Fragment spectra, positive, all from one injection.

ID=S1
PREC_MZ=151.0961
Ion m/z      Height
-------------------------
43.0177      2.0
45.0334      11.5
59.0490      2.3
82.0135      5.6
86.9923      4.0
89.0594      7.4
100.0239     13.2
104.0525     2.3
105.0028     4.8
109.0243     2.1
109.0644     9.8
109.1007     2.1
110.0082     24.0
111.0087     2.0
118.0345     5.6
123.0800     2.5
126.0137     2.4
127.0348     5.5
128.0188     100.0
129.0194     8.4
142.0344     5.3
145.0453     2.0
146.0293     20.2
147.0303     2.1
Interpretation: Tentative composition C6H15O4+. Much of the strong signal is not assigned to this ion. Elutes at 6.2 min.

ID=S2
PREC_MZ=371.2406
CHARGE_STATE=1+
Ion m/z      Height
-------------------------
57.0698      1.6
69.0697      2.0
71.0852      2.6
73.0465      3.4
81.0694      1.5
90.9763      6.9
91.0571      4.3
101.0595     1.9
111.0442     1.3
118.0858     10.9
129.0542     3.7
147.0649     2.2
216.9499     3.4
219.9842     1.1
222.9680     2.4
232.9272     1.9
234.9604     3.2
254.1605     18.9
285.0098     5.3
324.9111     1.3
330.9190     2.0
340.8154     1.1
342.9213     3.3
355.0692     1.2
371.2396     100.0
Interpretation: Fragments with one fitting formula: 129.0542 C6H9O3+, 118.0858 C5H12NO2+, 71.0852 C5H11+. No confident formula. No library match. Elutes at 6.3 min.

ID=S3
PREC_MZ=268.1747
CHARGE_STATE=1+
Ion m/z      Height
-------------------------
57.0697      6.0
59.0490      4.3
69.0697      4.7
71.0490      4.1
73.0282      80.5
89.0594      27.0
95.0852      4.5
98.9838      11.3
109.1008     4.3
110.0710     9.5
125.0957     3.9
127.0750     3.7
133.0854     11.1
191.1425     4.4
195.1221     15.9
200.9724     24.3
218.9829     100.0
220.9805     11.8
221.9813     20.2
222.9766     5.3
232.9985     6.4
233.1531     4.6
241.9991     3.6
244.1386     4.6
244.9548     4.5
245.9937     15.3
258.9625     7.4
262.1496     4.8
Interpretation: Peaks explained: 195.1221 C8H19O5+, 133.0854 C6H13O3+, 89.0594 C4H9O2+, 73.0282 C3H5O2+. C11H26NO6+; most likely C11H22O6 as [M+NH4]+. No structure assigned. Much of the strong signal is not assigned to this ion. Elutes at 6.2 min.

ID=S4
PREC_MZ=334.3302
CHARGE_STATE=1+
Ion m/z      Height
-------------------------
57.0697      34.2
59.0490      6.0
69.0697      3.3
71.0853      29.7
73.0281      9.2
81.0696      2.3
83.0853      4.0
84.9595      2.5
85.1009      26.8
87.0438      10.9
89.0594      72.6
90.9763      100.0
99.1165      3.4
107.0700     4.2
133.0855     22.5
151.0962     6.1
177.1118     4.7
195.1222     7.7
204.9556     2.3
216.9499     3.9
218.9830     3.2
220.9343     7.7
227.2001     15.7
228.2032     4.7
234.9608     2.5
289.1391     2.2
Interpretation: C19H44NO3+; most likely C19H40O3 as [M+NH4]+. No structure assigned. A better scan would help confirm this. Elutes at 6.2 min.
Ranked candidates for C19H40O3 [M+NH4]+: 2-(2-pentadecoxyethoxy)ethanol, CCCCCCCCCCCCCCCOCCOCCO 0.33; something else 0.67

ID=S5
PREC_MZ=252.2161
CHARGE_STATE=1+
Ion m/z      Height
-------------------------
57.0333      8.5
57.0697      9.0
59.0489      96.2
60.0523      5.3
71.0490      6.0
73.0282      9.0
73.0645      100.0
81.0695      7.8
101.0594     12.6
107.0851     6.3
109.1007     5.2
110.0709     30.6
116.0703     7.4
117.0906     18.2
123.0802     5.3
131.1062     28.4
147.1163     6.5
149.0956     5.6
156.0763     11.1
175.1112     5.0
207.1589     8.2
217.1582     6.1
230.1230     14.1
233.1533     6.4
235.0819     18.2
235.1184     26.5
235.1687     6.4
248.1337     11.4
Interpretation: C12H30NO4+; most likely C12H26O4 as [M+NH4]+. No structure assigned. Likely class: Organooxygen compounds. A better scan would help confirm this. Elutes at 6.3 min.

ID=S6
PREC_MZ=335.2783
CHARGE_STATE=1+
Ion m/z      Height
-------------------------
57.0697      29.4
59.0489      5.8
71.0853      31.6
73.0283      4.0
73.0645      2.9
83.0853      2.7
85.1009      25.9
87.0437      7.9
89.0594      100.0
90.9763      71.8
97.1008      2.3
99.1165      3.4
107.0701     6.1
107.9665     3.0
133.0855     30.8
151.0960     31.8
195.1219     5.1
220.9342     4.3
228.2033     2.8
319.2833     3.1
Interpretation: Tentatively 2-[2-[2-(2-decoxyethoxy)ethoxy]ethoxy]ethanol, CCCCCCCCCCOCCOCCOCCOCCO or a related isomer (C18H38O5, [M+H]+). Likely class: Organooxygen compounds. Elutes at 6.2 min.
Ranked candidates for C18H38O5 [M+H]+: 2-[2-[2-(2-decoxyethoxy)ethoxy]ethoxy]ethanol, CCCCCCCCCCOCCOCCOCCOCCO 0.66; something else 0.34

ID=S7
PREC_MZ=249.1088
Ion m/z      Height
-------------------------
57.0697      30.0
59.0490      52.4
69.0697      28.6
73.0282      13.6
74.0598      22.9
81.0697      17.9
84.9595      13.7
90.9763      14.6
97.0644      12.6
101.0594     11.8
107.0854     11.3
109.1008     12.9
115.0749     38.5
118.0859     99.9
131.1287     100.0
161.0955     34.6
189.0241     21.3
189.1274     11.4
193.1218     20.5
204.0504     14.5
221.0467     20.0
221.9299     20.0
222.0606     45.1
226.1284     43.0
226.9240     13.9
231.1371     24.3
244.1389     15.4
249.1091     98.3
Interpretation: Tentative composition C12H18NaO4+. This spectrum alone may not be enough to confirm it. Elutes at 6.2 min.

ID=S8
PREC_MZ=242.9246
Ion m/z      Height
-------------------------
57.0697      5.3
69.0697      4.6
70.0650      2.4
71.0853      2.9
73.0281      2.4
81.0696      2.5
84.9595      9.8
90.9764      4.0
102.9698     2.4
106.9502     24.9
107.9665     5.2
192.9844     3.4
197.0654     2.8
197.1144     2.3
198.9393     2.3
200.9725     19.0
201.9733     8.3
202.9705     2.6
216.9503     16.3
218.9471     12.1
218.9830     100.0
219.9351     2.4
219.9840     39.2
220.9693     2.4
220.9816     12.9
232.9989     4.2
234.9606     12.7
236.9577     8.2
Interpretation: Likely inorganic or metal-containing ion. Elutes at 6.2 min.

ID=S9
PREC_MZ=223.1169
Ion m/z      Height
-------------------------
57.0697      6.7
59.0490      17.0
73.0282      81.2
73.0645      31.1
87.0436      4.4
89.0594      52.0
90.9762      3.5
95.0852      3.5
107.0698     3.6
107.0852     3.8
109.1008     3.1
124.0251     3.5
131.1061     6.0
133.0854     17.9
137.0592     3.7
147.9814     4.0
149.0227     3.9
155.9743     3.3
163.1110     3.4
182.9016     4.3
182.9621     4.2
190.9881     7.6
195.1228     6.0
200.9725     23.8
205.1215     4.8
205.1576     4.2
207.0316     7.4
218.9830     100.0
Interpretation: C9H19O6+; most likely C9H18O6 as [M+H]+. No structure assigned. Elutes at 6.2 min.
Ranked candidates for C9H18O6 [M+H]+: 2-[2-[2-(2-hydroxyethoxy)ethoxy]ethoxy]ethyl formate, O=COCCOCCOCCOCCO 0.50; something else 0.50

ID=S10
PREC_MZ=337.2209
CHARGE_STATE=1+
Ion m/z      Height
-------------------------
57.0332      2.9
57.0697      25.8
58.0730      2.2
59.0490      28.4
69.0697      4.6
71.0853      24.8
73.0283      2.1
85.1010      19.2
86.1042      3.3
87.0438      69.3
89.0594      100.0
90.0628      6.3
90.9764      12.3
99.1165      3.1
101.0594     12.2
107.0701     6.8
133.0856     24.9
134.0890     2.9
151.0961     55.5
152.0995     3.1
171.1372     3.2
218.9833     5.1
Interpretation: C16H33O7+; most likely C16H32O7 as [M+H]+. No structure assigned. Elutes at 6.2 min.

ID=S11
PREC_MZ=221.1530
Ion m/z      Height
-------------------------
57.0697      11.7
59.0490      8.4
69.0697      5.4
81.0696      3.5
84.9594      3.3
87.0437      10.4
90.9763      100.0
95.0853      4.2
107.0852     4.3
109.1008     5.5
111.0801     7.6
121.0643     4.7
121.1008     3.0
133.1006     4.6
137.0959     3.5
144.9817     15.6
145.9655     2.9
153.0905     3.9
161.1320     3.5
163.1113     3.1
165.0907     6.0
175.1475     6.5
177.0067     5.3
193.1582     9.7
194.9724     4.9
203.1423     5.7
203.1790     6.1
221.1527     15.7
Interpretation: C14H21O2+; most likely C14H20O2 as [M+H]+. No structure assigned. Much of the strong signal is not assigned to this ion. Elutes at 6.2 min.

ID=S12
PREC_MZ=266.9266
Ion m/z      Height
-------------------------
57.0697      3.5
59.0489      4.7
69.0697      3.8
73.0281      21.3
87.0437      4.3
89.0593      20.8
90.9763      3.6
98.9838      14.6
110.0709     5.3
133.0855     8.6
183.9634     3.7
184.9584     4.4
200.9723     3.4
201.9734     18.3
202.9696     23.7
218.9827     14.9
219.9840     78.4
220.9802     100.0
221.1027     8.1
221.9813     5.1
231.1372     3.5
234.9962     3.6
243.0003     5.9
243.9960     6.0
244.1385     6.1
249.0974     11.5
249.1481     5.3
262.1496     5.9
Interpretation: No confident formula. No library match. Elutes at 6.2 min.

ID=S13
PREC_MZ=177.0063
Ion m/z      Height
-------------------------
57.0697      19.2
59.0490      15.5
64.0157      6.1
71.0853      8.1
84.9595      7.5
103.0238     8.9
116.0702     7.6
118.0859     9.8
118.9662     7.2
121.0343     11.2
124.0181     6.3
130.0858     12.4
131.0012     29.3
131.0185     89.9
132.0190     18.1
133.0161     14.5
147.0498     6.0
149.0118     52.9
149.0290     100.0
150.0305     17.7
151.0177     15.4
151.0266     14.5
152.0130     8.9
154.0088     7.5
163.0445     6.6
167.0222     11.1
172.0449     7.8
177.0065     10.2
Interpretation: Reads as calcium adduct ion (CaC5H8NO2Na+). Elutes at 6.2 min.

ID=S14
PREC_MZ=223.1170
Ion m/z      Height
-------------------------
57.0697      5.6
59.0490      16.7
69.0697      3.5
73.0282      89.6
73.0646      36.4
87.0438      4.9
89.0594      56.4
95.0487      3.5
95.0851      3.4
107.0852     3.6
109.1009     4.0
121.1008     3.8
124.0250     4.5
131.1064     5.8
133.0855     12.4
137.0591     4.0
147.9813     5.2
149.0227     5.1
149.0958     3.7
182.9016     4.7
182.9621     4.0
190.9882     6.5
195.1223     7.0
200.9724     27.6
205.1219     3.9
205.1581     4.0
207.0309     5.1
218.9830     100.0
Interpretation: Main product ions: 89.0594 C4H9O2+, 73.0282 C3H5O2+. C9H19O6+; most likely C9H18O6 as [M+H]+. No structure assigned. Elutes at 6.2 min.
Ranked candidates for C9H18O6 [M+H]+: 2-[2-[2-(2-hydroxyethoxy)ethoxy]ethoxy]ethyl formate, O=COCCOCCOCCOCCO 0.50; something else 0.50

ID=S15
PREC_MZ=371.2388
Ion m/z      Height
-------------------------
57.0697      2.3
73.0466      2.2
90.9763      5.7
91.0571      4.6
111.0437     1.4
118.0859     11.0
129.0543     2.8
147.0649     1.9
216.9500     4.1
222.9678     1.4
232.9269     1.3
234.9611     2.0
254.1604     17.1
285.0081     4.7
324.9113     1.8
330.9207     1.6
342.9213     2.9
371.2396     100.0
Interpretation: Fragments with one fitting formula: 129.0543 C6H9O3+, 118.0859 C5H12NO2+, 57.0697 C4H9+. No confident formula. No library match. Elutes at 6.2 min.

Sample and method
Organism or sample type: Archangium primigenium
Mass spectrometer: Orbitrap Fusion
Sample metadata: method: Orbitrap Fusion
Title: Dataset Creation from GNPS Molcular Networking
